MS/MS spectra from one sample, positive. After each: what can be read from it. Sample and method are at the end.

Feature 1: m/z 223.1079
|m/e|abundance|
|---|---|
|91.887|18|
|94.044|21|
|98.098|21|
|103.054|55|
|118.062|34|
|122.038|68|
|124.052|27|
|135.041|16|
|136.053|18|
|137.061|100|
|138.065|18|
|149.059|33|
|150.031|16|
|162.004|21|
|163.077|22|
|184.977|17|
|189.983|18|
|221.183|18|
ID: Best ion formula, uncertain: C11H15N2O3+. RT = 253 s

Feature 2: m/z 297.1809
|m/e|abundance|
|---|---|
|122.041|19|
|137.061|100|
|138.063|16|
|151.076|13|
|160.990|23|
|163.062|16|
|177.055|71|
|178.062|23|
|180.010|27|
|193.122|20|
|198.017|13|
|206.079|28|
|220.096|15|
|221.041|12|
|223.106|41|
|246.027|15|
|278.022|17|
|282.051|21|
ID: Best ion formula, uncertain: C15H25N2O4+. Much of the strong signal is not assigned to this ion. RT = 256 s

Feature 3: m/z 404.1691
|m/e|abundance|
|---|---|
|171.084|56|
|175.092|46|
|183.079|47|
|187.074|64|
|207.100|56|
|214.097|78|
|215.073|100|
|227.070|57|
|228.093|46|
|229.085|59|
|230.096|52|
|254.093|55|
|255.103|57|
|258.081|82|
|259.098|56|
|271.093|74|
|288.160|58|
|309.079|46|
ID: Best ion formula, uncertain: C21H26NO7+. Confidence 0.59. RT = 259 s.
Peak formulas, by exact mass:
  288.160 = C17H22NO3+
  271.093 = C16H15O4+
  259.098 = C15H15O4+
  229.085 = C14H13O3+
  227.070 = C14H11O3+
  207.100 = C12H15O3+
  187.074 = C12H11O2+
  183.079 = C13H11O+

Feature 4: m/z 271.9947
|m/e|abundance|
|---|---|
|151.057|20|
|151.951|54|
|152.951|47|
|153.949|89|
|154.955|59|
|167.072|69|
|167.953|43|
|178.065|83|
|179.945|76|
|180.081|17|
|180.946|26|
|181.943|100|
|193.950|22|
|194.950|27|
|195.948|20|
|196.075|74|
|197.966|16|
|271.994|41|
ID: Reads as inorganic or metal-containing ion. Confidence 0.80. RT = 269 s

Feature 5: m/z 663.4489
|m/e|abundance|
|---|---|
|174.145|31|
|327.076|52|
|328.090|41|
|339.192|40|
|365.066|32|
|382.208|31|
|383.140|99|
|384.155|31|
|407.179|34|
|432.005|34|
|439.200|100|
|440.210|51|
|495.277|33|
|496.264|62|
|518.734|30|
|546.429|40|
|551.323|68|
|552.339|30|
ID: Best ion formula, uncertain: C42H64O4P+. Much of the strong signal is not assigned to this ion. RT = 329 s

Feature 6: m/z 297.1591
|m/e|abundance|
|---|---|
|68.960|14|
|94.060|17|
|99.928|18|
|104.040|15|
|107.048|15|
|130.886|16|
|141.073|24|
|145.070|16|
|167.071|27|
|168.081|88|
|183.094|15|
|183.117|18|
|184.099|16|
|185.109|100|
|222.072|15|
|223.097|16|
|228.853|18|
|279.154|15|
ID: C18H21N2O2+; most likely C18H20N2O2 as [M+H]+. No structure assigned. Confidence 0.76. RT = 330 s.
Chance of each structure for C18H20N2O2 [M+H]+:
  C=CCN1CC(C(=O)O)CC2c3cccc4[nH]cc(c34)CC21, p=0.14
  N-[2-[2-(propanoylamino)phenyl]phenyl]propanamide, CCC(=O)Nc1ccccc1-c1ccccc1NC(=O)CC, p=0.10
  none of these, p=0.76
Peak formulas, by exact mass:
  185.109 = C12H13N2+
  183.117 = C14H15+
  168.081 = C12H10N+
  107.048 = C7H7O+

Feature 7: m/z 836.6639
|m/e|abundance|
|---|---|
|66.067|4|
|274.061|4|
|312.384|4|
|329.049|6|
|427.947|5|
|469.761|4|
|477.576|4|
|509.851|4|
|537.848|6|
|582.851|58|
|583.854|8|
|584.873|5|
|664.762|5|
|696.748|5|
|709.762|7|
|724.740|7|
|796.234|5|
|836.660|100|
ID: Best ion formula, uncertain: C49H90NO9+. A better scan would help confirm this. RT = 337 s

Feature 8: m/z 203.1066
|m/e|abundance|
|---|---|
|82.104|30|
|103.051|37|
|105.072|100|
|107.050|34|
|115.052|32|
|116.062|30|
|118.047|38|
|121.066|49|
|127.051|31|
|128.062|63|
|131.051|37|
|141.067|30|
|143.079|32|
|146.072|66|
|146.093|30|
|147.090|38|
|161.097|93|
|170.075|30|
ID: Best ion formula, uncertain: C13H15O2+. Much of the strong signal is not assigned to this ion. RT = 359 s

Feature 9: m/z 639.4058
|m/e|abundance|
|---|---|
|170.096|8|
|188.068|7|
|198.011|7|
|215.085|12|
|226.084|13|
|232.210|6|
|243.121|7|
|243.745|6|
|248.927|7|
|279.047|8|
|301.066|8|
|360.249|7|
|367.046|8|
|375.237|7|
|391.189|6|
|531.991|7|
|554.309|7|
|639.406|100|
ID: Tentatively Nonoxynol-9, CCCCCCCCCc1ccc(OCCOCCOCCOCCOCCOCCOCCOCCOCCO)cc1 (C33H60O10, [M+Na]+). RT = 370 s

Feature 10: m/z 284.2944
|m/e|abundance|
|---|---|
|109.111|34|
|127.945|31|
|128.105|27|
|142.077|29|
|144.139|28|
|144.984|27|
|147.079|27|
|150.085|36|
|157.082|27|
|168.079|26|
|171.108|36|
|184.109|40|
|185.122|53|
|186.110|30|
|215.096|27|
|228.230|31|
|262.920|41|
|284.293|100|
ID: Best ion formula, uncertain: C18H38NO+. A better scan would help confirm this. Much of the strong signal is not assigned to this ion. RT = 449 s

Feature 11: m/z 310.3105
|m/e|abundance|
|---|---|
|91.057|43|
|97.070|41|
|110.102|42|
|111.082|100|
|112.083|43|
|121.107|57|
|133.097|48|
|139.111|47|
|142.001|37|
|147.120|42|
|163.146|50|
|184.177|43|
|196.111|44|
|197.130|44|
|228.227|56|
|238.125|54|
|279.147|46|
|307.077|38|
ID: Best ion formula, uncertain: C20H40NO+. Much of the strong signal is not assigned to this ion. RT = 454 s

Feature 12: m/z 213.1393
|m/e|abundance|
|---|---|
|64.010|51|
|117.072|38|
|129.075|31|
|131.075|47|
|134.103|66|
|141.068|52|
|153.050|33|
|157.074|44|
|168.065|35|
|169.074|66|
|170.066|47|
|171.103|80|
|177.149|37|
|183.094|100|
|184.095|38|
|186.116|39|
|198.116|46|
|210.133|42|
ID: Best ion formula, uncertain: C14H17N2+. Much of the strong signal is not assigned to this ion. RT = 494 s

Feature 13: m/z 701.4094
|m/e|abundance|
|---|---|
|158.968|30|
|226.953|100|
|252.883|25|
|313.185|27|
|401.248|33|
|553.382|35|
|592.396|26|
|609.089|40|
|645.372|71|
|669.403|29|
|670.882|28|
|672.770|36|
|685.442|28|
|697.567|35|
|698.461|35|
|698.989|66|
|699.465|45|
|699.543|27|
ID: The ion is C42H63KO4P+. Another ion of the same compound would help confirm this. Much of the strong signal is not assigned to this ion. RT = 544 s

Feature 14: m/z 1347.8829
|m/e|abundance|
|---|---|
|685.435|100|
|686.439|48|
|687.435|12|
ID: The ion is C84H126NaO8P2+. Another ion of the same compound would help confirm this. Much of the strong signal is not assigned to this ion. RT = 545 s

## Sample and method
Instrument: maXis
Study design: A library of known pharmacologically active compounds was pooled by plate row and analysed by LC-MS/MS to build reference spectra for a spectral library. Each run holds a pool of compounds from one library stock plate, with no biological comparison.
Run details: extract: methanol; dose: 10 µM; run type: standard
Data set: NIH Pharmacologically Active Library
MassIVE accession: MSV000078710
